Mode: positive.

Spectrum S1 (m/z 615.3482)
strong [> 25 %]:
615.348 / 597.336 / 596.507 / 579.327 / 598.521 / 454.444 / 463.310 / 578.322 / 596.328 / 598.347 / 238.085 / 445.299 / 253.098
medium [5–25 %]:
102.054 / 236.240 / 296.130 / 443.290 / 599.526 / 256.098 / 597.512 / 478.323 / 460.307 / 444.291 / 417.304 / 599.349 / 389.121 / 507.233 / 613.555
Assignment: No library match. Formula: undetermined. Neutral losses: H2O to 597.336, 2 H2O to 579.327. Small ions: 102.054 C4H8NO2+. Eluted at 736 s.

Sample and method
The study covers: Homo sapiens, Rattus norvegicus
Mass spectrometer: maXis
Preparation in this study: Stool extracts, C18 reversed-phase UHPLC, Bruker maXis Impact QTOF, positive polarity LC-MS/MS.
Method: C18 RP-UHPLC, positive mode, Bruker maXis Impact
Material: stool
Data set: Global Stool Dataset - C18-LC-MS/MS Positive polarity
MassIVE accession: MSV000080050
